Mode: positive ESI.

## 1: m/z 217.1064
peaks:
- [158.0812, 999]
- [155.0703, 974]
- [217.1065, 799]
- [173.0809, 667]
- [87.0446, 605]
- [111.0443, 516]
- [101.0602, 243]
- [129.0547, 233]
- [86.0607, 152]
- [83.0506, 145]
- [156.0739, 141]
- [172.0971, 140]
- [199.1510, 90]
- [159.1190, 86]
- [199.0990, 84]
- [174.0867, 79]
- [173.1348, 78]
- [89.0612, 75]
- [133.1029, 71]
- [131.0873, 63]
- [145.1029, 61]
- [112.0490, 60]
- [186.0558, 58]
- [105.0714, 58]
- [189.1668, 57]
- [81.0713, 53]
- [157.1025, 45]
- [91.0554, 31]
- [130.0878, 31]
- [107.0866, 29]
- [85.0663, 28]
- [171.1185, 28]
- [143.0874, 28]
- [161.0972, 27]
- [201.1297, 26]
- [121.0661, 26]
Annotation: Ion formula probably C10H17O5+. The call may need more than this one scan. It comes off at 192 s.
Possible structures for C10H16O5 [M+H]+ (probability): Lactone G (AA-DEG), O=C1CCCCC(=O)OCCOCCO1 39% | not listed 61%
Peak formulas, by exact mass: 217.1065 = C10H17O5+ precursor | 173.0809 = C8H13O4+ (loss of C2H4O) | 155.0703 = C8H11O3+ (loss of C2H6O2) | 129.0547 = C6H9O3+ (loss of C4H8O2) | 111.0443 = C6H7O2+ (loss of C4H10O3) | 101.0602 = C5H9O2+ (loss of C5H8O3) | 87.0446 = C4H7O2+ (loss of C6H10O3)

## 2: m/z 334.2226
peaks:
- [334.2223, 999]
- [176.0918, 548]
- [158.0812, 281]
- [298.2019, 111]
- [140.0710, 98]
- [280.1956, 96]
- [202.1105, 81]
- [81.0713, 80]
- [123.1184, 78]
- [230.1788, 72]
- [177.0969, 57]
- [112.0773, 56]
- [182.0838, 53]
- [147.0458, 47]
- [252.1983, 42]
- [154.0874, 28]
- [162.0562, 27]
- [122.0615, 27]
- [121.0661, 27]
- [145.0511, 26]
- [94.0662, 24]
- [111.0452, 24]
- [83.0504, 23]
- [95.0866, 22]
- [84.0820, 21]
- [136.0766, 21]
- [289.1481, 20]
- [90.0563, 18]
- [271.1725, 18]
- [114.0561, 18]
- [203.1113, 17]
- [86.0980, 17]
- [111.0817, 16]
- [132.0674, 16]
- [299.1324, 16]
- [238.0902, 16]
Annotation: C16H32NO6+; most likely C16H31NO6 as [M+H]+. No structure assigned. It comes off at 191 s.
Possible structures for C16H31NO6 [M+H]+ (probability): CCCCCCCCC(=O)N(C)C1C(O)OC(CO)C(O)C1O 14% | CCCCCCCCC(=O)OC1OC(CO)C(O)C(O)C1NC 6% | not listed 80%
Peak formulas, by exact mass: 334.2223 = C16H32NO6+ precursor | 298.2019 = C16H28NO4+ (loss of 2 H2O) | 176.0918 = C7H14NO4+ (loss of C9H18O2) | 162.0562 = C9H8NO2+ (loss of C7H24O4) | 158.0812 = C7H12NO3+ (loss of C9H20O3) | 154.0874 = C8H12NO2+ (loss of C8H20O4) | 140.0710 = C7H10NO2+ (loss of C9H22O4) | 111.0452 = C6H7O2+ | 94.0662 = C6H8N+

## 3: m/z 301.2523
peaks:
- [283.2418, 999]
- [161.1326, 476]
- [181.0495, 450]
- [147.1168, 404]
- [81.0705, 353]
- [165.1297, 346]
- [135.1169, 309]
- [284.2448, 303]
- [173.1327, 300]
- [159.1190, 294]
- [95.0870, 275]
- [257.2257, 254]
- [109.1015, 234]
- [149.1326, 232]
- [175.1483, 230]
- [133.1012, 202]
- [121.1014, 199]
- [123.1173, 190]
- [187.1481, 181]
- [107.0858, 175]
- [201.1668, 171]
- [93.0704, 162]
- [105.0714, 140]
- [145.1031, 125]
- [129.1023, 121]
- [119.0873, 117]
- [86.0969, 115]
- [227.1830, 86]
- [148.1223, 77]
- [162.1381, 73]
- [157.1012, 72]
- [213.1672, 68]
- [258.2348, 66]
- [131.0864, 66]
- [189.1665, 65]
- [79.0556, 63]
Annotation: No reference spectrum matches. Formula: undetermined. Mass differences fit H2O to 283.2418. By mass alone: 173.1327 C13H17+, 161.1326 C12H17+, 157.1012 C12H13+, 149.1326 C11H17+, 147.1168 C11H15+, 135.1169 C10H15+, 133.1012 C10H13+, 131.0864 C10H11+, 109.1015 C8H13+, 107.0858 C8H11+, 93.0704 C7H9+, 86.0969 C5H12N+, 81.0705 C6H9+. It comes off at 197 s.

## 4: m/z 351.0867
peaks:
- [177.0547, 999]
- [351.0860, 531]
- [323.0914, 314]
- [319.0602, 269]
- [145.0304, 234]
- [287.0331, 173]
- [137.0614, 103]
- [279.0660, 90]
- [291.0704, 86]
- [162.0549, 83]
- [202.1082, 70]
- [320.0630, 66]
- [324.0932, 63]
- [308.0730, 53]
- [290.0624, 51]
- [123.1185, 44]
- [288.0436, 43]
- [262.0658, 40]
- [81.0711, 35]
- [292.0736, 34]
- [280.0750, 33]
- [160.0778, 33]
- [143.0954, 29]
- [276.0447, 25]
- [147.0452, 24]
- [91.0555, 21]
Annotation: Ion formula probably C20H15O6+. It comes off at 187 s.
Peak formulas, by exact mass: 351.0860 = C20H15O6+ precursor | 323.0914 = C19H15O5+ (loss of CO) | 319.0602 = C19H11O5+ (loss of CH4O) | 279.0660 = C17H11O4+ (loss of C3H4O2) | 177.0547 = C10H9O3+ (loss of C10H6O3)

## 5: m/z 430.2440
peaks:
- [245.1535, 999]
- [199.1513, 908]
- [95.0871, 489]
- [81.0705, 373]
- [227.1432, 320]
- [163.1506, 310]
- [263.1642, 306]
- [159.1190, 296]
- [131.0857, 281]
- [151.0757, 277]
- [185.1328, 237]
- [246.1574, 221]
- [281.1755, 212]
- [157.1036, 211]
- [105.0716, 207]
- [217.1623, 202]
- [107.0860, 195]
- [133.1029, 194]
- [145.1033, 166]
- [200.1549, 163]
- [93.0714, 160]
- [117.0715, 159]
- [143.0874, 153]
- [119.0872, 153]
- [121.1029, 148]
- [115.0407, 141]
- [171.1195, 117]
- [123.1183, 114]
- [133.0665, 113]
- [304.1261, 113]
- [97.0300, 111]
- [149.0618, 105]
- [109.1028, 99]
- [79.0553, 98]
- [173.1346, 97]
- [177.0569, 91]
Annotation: Ion formula probably C21H36NO8+. Much of the strong signal is not assigned to this ion. It comes off at 206 s.

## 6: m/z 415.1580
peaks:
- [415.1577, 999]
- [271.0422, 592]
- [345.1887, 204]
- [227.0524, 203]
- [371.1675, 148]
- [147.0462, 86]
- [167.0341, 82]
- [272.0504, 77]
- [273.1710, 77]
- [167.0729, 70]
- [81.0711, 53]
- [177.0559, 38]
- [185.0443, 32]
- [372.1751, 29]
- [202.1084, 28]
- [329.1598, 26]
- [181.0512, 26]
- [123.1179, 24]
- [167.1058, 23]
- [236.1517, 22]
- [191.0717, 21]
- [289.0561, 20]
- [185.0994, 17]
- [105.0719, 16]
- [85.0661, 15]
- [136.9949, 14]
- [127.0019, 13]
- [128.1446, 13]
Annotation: C17H28NaO10+; most likely C17H28O10 as [M+Na]+. No structure assigned. It comes off at 206 s.
Possible structures for C17H28O10 [M+Na]+ (probability): CCCCCCCC(=O)OC1OC(COC(=O)CC(=O)O)C(O)C(O)C1O (in silico) 19% | not listed 81%
Peak formulas, by exact mass: 415.1577 = C17H28NaO10+ precursor | 371.1675 = C16H28NaO8+ (loss of CO2) | 329.1598 = C16H25O7+ (loss of CH3NaO3) | 273.1710 = C14H25O5+ (loss of C3H3NaO5) | 271.0422 = C9H12NaO8+ (loss of C8H16O2) | 227.0524 = C8H12NaO6+ (loss of C9H16O4) | 185.0443 = C8H9O5+ | 177.0559 = C10H9O3+ | 167.0341 = C8H7O4+

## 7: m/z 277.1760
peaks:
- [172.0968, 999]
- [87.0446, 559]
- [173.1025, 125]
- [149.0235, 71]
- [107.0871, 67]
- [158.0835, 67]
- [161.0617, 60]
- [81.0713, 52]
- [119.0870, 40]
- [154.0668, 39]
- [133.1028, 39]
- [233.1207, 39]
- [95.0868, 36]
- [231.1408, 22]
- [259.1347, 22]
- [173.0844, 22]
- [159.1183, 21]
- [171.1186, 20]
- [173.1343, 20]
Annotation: Ion formula probably C12H25N2O5+. This scan alone may not settle the call. It comes off at 199 s.
Peak formulas, by exact mass: 172.0968 = C8H14NO3+ (loss of C4H11NO2) | 149.0235 = C8H5O3+ (loss of C4H20N2O2) | 87.0446 = C4H7O2+ (loss of C8H18N2O3)

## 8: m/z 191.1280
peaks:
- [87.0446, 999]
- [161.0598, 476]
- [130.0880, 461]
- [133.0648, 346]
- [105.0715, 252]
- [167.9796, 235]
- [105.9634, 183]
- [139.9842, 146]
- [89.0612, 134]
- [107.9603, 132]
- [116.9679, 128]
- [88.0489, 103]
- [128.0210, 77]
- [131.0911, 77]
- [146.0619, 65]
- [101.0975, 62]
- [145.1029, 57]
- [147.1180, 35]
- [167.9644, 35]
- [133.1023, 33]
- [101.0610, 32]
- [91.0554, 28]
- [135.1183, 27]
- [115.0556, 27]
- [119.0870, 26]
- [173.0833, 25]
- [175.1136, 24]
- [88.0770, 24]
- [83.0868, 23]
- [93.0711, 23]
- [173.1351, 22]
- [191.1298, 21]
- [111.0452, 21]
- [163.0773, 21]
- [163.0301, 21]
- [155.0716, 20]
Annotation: C9H19O4+; most likely C9H18O4 as [M+H]+. No structure assigned. Much of the strong signal is not assigned to this ion. It comes off at 208 s.

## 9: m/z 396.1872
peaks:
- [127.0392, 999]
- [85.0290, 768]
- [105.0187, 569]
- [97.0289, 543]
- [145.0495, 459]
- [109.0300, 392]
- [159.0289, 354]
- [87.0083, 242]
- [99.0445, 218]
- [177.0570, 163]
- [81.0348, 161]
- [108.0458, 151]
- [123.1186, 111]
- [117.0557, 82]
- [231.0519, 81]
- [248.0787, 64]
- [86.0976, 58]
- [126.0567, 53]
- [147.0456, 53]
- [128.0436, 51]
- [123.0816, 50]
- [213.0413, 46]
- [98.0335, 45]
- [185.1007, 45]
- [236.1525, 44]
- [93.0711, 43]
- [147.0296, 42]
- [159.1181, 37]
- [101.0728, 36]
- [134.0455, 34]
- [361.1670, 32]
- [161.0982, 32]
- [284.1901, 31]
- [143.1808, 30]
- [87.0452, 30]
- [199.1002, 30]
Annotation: C16H30NO10+; most likely C16H26O10 as [M+NH4]+. No structure assigned. It comes off at 188 s.
Possible structures for C16H26O10 [M+NH4]+ (probability): CCCCCCC(=O)OC1OC(COC(=O)CC(=O)O)C(O)C(O)C1O (in silico) 15% | not listed 85%
Peak formulas, by exact mass: 177.0570 = C13H7N+• | 159.0289 = C6H7O5+ | 147.0296 = C5H7O5+ | 145.0495 = C6H9O4+ | 127.0392 = C6H7O3+ | 123.0816 = C8H11O+ | 117.0557 = C5H9O3+ | 105.0187 = C3H5O4+ | 99.0445 = C5H7O2+ | 97.0289 = C5H5O2+ | 87.0083 = C3H3O3+ | 85.0290 = C4H5O2+

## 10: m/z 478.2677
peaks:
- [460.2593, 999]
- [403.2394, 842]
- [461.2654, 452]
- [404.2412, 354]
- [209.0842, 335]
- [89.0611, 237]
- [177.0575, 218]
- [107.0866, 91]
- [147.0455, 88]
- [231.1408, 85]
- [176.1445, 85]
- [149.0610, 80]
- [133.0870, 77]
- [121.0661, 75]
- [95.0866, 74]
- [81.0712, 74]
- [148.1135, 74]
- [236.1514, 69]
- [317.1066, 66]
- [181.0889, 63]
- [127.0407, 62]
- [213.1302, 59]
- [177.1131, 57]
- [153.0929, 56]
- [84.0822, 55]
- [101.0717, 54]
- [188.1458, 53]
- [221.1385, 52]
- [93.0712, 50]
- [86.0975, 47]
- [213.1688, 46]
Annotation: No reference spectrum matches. Formula: undetermined. Mass differences fit H2O to 460.2593. By mass alone: 101.0717 C4H9N2O+. It comes off at 194 s.

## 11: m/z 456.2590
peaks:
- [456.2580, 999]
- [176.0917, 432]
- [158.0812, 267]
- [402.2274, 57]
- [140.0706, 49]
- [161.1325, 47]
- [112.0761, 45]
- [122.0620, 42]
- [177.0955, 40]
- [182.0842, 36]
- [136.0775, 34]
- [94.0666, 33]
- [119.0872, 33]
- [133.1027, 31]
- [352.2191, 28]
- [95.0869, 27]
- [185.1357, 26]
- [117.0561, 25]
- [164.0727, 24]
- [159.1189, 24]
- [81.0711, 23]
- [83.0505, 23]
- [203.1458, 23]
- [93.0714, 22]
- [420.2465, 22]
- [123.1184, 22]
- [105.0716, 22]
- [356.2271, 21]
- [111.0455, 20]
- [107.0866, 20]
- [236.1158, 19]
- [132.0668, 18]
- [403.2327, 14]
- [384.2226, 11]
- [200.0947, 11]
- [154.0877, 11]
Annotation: Ion formula probably C23H38NO8+. It comes off at 208 s.
Peak formulas, by exact mass: 456.2580 = C23H38NO8+ precursor | 402.2274 = C23H32NO5+ (loss of 3 H2O) | 176.0917 = C7H14NO4+ | 161.1325 = C12H17+ | 158.0812 = C7H12NO3+ | 140.0706 = C7H10NO2+ | 132.0668 = C5H10NO3+ | 112.0761 = C6H10NO+ | 107.0866 = C8H11+

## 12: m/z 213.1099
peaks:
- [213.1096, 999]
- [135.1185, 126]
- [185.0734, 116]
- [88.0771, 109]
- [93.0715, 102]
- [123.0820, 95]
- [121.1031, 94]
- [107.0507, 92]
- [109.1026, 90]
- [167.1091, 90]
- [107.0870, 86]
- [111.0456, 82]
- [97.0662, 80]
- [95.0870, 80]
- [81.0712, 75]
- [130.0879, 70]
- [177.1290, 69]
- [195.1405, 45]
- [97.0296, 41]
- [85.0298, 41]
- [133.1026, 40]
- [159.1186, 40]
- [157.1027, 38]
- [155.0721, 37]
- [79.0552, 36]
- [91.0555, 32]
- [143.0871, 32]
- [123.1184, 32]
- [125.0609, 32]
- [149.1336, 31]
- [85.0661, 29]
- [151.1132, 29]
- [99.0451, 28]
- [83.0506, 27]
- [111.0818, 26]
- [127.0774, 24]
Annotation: Ion formula probably C9H18NaO4+. Another ion of the same compound would help confirm this. It comes off at 199 s.

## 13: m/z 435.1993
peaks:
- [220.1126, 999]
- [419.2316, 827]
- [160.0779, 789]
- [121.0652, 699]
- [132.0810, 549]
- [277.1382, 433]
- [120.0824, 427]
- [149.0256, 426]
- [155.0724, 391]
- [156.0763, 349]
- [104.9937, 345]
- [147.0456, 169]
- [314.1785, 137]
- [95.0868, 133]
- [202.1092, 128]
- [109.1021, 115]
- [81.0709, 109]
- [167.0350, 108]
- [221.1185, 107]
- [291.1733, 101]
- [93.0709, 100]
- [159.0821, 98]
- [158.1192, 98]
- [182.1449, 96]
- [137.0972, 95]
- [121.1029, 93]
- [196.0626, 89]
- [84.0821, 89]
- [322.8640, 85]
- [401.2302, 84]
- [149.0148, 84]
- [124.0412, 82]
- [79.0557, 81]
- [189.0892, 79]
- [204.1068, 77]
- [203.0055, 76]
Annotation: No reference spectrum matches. Formula: undetermined. By mass alone: 132.0810 C9H10N+, 121.0652 C8H9O+, 109.1021 C8H13+. It comes off at 207 s.

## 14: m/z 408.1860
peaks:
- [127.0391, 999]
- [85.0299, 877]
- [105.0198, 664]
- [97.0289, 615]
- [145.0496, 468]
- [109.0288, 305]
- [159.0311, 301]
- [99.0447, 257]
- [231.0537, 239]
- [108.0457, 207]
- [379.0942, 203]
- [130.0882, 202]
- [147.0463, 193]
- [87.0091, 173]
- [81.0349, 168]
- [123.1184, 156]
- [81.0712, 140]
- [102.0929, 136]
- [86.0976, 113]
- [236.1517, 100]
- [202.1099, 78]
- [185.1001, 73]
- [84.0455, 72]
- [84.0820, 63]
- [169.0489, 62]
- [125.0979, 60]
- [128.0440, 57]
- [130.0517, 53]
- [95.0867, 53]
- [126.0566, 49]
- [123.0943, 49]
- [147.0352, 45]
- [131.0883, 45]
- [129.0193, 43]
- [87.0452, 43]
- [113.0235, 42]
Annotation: Ion formula probably C17H30NO10+. Another ion of the same compound would help confirm this. It comes off at 192 s.

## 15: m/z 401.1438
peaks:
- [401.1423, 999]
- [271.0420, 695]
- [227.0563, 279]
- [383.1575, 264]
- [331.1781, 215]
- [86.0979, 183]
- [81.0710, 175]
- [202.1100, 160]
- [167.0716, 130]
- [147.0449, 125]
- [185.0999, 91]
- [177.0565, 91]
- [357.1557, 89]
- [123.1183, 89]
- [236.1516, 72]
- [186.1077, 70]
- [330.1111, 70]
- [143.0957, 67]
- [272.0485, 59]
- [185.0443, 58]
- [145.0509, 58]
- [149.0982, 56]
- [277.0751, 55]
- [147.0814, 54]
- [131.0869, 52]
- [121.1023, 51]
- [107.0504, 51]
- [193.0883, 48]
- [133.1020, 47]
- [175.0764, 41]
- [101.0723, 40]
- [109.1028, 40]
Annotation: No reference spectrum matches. Formula: undetermined. Mass differences fit CO2 to 357.1557. By mass alone: 133.1020 C10H13+. It comes off at 188 s.

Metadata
Organism or sample type: Zea mays
MS platform: Q-Exactive
Study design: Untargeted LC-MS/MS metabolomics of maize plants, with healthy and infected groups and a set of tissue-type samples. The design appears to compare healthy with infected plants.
Health: healthy
Method: Q-Exactive LC-MS/MS
Title: 3D-Maize I
